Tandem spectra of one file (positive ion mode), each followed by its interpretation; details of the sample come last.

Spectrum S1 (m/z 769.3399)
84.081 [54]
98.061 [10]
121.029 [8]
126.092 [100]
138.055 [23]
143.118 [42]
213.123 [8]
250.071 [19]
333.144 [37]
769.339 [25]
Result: By mass alone: 143.118 C7H15N2O+, 138.055 C7H8NO2+, 126.092 C7H12NO+, 98.061 C5H8NO+, 84.081 C5H10N+. Observed at 5.7 min.

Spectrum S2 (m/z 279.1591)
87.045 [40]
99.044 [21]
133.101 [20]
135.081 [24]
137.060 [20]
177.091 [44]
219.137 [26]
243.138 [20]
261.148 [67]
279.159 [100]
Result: Likely formula C16H22O4 ([M+H]+, ion C16H23O4+). Observed at 5.8 min.
Peak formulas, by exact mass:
- 279.159 precursor
- 243.138 C16H19O2+ (2 H2O lost)
- 219.137 C14H19O2+ (C2H4O2 lost)
- 177.091 C11H13O2+ (C5H10O2 lost)
- 137.060 C8H9O2+ (C8H14O2 lost)
- 135.081 C9H11O+ (C7H12O3 lost)
- 133.101 C10H13+ (C6H10O4 lost)
- 99.044 C5H7O2+ (C11H16O2 lost)
- 87.045 C4H7O2+ (C12H16O2 lost)

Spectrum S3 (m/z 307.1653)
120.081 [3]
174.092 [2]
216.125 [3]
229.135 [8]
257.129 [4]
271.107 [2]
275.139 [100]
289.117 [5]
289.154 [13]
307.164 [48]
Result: Likely formula C16H22N2O4 ([M+H]+, ion C16H23N2O4+). Observed at 4.1 min.
Peak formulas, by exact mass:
- 307.164 precursor
- 275.139 C15H19N2O3+ (CH4O lost)
- 229.135 C14H17N2O+ (C2H6O3 lost)

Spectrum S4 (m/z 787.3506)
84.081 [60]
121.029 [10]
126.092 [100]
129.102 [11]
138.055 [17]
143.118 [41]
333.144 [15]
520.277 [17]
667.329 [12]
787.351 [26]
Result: By mass alone: 143.118 C7H15N2O+, 138.055 C7H8NO2+, 129.102 C6H13N2O+, 126.092 C7H12NO+, 84.081 C5H10N+. Observed at 5.2 min.

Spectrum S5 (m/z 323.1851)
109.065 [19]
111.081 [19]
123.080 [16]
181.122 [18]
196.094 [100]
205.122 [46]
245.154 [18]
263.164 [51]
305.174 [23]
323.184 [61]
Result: Neutral losses: C2H4O2 to 263.164. By mass alone: 123.080 C8H11O+, 111.081 C7H11O+, 109.065 C7H9O+. Observed at 6.4 min.

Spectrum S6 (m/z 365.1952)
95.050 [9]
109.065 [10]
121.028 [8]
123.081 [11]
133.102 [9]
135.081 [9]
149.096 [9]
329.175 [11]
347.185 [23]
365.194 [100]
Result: Neutral losses: H2O to 347.185, 2 H2O to 329.175. By mass alone: 149.096 C10H13O+, 135.081 C9H11O+, 133.102 C10H13+, 123.081 C8H11O+, 109.065 C7H9O+, 95.050 C6H7O+. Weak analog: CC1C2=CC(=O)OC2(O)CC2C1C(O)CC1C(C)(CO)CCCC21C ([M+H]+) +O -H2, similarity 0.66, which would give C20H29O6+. Observed at 6.3 min.

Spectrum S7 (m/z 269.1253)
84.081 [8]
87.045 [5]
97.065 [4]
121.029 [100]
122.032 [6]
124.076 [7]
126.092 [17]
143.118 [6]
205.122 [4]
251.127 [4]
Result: By mass alone: 143.118 C7H15N2O+, 126.092 C7H12NO+, 124.076 C7H10NO+, 87.045 C4H7O2+, 84.081 C5H10N+. Observed at 4.4 min.

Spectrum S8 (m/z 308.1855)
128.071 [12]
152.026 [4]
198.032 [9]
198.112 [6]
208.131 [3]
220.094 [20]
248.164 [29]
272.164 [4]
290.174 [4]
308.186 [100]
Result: Likely formula C17H25NO4 ([M+H]+, ion C17H26NO4+). Observed at 4.8 min.
Peak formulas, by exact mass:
- 308.186 precursor
- 272.164 C17H22NO2+ (2 H2O lost)
- 248.164 C15H22NO2+ (C2H4O2 lost)
- 198.112 C10H16NO3+ (C7H10O lost)
- 128.071 C6H10NO2+ (C11H16O2 lost)

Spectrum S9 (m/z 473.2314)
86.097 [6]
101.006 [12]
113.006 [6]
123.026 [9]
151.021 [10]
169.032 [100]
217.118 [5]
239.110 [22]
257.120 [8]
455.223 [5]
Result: Best ion formula, uncertain: C22H37N2O7S+. Observed at 6.5 min.
Peak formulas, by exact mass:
- 455.223 C22H35N2O6S+ (H2O lost)
- 239.110 C13H19O2S+
- 217.118 C9H17N2O4+
- 169.032 C8H9O2S+
- 151.021 C8H7OS+
- 123.026 C7H7S+
- 113.006 C5H5OS+
- 101.006 C4H5OS+
- 86.097 C5H12N+

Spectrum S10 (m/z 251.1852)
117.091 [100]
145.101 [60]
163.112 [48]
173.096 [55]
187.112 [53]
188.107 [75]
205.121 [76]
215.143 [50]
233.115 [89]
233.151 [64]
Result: The ion is C12H27O5+. This scan alone may not settle the call. Observed at 4.7 min.

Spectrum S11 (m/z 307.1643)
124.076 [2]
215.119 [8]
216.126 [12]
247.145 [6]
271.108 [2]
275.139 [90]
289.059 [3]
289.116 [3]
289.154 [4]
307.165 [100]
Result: Likely formula C16H22N2O4 ([M+H]+, ion C16H23N2O4+). Observed at 3.8 min.
Peak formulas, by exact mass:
- 307.165 precursor
- 275.139 C15H19N2O3+ (CH4O lost)
- 247.145 C14H19N2O2+ (C2H4O2 lost)
- 216.126 C13H16N2O+•
- 215.119 C13H15N2O+ (C3H8O3 lost)

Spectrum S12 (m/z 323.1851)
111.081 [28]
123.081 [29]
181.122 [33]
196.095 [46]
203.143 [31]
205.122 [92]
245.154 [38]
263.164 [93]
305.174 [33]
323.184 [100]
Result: Neutral losses: H2O to 305.174, C2H4O2 to 263.164. By mass alone: 123.081 C8H11O+, 111.081 C7H11O+. Observed at 6.3 min.

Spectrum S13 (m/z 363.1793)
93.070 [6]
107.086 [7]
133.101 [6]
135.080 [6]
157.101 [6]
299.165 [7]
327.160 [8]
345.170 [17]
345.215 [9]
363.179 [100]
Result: Neutral losses: H2O to 345.170, 2 H2O to 327.160, CH2O2 + H2O to 299.165. By mass alone: 157.101 C12H13+, 133.101 C10H13+, 107.086 C8H11+, 93.070 C7H9+. Observed at 6.3 min.

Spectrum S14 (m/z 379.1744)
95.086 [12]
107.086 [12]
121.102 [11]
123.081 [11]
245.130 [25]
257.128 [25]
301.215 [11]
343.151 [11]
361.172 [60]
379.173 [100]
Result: By mass alone: 123.081 C8H11O+, 121.102 C9H13+, 107.086 C8H11+, 95.086 C7H11+. Observed at 5.7 min.

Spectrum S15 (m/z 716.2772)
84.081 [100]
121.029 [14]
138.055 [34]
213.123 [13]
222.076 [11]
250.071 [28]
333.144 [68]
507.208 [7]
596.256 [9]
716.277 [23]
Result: By mass alone: 138.055 C7H8NO2+, 84.081 C5H10N+. Observed at 5.4 min.

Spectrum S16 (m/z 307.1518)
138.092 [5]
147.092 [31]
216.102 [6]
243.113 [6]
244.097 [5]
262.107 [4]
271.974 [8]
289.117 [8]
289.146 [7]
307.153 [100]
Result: By mass alone: 147.092 C9H11N2+, 138.092 C8H12NO+. Observed at 4.3 min.

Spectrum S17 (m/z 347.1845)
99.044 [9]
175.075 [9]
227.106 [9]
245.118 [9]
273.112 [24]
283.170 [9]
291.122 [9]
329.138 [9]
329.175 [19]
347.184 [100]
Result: The ion is C20H27O5+. Observed at 6.4 min.
Peak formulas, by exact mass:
- 347.184 precursor
- 329.175 C20H25O4+ (H2O lost)
- 283.170 C19H23O2+ (CH2O2 + H2O lost)
- 245.118 C15H17O3+ (C5H10O2 lost)
- 175.075 C11H11O2+ (C9H16O3 lost)
- 99.044 C5H7O2+

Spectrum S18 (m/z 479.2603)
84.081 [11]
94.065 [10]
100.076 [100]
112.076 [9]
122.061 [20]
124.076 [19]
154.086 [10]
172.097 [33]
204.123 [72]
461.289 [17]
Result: By mass alone: 124.076 C7H10NO+, 122.061 C7H8NO+, 112.076 C6H10NO+, 100.076 C5H10NO+, 94.065 C6H8N+, 84.081 C5H10N+. Ranked ion formulas (unconfirmed): C21H39N2O10+, score 0.15. Observed at 4.5 min.

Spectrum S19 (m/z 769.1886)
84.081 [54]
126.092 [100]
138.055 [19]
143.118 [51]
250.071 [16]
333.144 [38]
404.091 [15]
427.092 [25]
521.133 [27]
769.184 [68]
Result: By mass alone: 143.118 C7H15N2O+, 138.055 C7H8NO2+, 126.092 C7H12NO+, 84.081 C5H10N+. Observed at 6.0 min.

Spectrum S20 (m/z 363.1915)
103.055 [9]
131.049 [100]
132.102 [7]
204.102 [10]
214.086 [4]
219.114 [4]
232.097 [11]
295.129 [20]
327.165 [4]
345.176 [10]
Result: Best ion formula, uncertain: C19H27N2O5+. Observed at 5.5 min.
Peak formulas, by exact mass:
- 295.129 C14H19N2O5+ (C5H8 lost)
- 232.097 C13H14NO3+ (C6H13NO2 lost)
- 204.102 C12H14NO2+ (C7H13NO3 lost)
- 132.102 C6H14NO2+
- 131.049 C9H7O+
- 103.055 C8H7+

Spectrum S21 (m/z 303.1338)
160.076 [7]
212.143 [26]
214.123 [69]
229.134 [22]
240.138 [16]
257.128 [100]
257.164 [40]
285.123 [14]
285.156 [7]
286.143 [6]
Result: Likely formula C16H18N2O4 ([M+H]+, ion C16H19N2O4+). Observed at 5.8 min.
Peak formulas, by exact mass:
- 257.128 C15H17N2O2+ (CH2O2 lost)
- 229.134 C14H17N2O+ (C2H2O3 lost)
- 214.123 C14H16NO+ (C2H3NO3 lost)
- 212.143 C15H18N+ (CHNO4 lost)
- 160.076 C10H10NO+ (C6H9NO3 lost)
Structure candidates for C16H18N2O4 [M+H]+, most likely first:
- 0.11 COc1ccc2[nH]cc(CC(NC(=O)C3CC3)C(=O)O)c2c1 (in silico)
- 0.03 C=C(C)C(=O)NC(Cc1c[nH]c2ccc(OC)cc12)C(=O)O (in silico)
- 0.86 other

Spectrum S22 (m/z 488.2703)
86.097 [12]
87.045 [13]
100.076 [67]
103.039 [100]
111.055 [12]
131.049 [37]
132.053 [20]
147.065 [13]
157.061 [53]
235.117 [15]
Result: By mass alone: 157.061 C6H9N2O3+, 111.055 C5H7N2O+, 103.039 C4H7O3+, 100.076 C5H10NO+, 87.045 C4H7O2+. Observed at 4.0 min.

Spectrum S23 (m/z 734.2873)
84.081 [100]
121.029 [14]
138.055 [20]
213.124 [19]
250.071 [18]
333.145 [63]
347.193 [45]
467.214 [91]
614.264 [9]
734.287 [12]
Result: By mass alone: 138.055 C7H8NO2+, 84.081 C5H10N+. Observed at 5.1 min.

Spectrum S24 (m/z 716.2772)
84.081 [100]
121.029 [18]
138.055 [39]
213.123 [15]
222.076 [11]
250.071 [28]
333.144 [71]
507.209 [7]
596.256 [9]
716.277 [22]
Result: By mass alone: 138.055 C7H8NO2+, 84.081 C5H10N+. Observed at 5.5 min.

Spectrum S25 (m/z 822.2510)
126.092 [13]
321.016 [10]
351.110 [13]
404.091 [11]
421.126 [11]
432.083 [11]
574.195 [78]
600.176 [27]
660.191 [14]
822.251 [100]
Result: By mass alone: 126.092 C7H12NO+. Observed at 6.2 min.

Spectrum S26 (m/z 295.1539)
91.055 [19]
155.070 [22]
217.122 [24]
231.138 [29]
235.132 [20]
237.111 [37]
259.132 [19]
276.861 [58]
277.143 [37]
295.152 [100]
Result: Neutral losses: H2O to 277.143, CH2O2 + H2O to 231.138. By mass alone: 155.070 C8H11O3+, 91.055 C7H7+. Observed at 6.5 min.

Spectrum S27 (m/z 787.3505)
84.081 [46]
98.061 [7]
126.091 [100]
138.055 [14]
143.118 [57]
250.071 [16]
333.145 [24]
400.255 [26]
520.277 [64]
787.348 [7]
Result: By mass alone: 143.118 C7H15N2O+, 138.055 C7H8NO2+, 126.091 C7H12NO+, 98.061 C5H8NO+, 84.081 C5H10N+. Observed at 5.4 min.

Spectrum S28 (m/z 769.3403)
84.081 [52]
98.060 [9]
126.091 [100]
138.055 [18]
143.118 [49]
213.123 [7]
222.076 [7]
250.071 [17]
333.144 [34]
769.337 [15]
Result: By mass alone: 143.118 C7H15N2O+, 138.055 C7H8NO2+, 126.091 C7H12NO+, 98.060 C5H8NO+, 84.081 C5H10N+. Observed at 5.8 min.

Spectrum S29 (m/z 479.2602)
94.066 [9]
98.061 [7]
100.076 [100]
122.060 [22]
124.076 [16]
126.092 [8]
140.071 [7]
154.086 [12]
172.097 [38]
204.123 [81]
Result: By mass alone: 172.097 C8H14NO3+, 154.086 C8H12NO2+, 140.071 C7H10NO2+, 126.092 C7H12NO+, 124.076 C7H10NO+, 122.060 C7H8NO+, 100.076 C5H10NO+, 98.061 C5H8NO+, 94.066 C6H8N+. Ranked ion formulas (unconfirmed): C21H39N2O10+, score 0.21; C22H43N2O5S2+, score 0.09. Observed at 4.2 min.

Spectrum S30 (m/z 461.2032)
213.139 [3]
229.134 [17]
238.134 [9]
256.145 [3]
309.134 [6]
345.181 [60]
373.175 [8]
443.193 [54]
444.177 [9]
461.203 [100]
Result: Likely formula C22H28N4O7 ([M+H]+, ion C22H29N4O7+). Likely class: Pteridines and derivatives. Observed at 4.2 min.
Peak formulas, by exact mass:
- 461.203 precursor
- 444.177 C22H26N3O7+ (NH3 lost)
- 443.193 C22H27N4O6+ (H2O lost)
- 373.175 C20H25N2O5+ (C2H4N2O2 lost)
- 345.181 C19H25N2O4+ (C3H4N2O3 lost)
- 256.145 C15H18N3O+
- 238.134 C15H16N3+
- 229.134 C14H17N2O+
- 213.139 C14H17N2+

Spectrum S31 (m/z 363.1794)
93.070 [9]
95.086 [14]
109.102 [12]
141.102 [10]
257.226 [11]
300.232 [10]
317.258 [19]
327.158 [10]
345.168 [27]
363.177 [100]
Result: Neutral losses: 2 H2O to 327.158. By mass alone: 141.102 C7H13N2O+, 109.102 C8H13+, 95.086 C7H11+, 93.070 C7H9+. Observed at 6.5 min.

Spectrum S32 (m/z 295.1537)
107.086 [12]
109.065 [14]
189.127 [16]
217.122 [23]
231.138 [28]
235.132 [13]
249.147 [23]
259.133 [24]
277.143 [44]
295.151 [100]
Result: Neutral losses: 2 H2O to 259.133, CH2O2 + H2O to 231.138. By mass alone: 109.065 C7H9O+, 107.086 C8H11+. Observed at 5.5 min.

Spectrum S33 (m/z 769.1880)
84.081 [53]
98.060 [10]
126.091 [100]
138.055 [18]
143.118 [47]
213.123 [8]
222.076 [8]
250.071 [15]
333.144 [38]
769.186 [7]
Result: By mass alone: 143.118 C7H15N2O+, 138.055 C7H8NO2+, 126.091 C7H12NO+, 98.060 C5H8NO+, 84.081 C5H10N+. Observed at 5.8 min.

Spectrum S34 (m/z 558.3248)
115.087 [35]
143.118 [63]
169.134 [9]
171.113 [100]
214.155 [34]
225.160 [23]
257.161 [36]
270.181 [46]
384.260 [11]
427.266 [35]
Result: By mass alone: 169.134 C9H17N2O+, 143.118 C7H15N2O+, 115.087 C5H11N2O+. Observed at 3.9 min.

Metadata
Source given for the study: environmental samples
Acquired on: Q Exactive
Study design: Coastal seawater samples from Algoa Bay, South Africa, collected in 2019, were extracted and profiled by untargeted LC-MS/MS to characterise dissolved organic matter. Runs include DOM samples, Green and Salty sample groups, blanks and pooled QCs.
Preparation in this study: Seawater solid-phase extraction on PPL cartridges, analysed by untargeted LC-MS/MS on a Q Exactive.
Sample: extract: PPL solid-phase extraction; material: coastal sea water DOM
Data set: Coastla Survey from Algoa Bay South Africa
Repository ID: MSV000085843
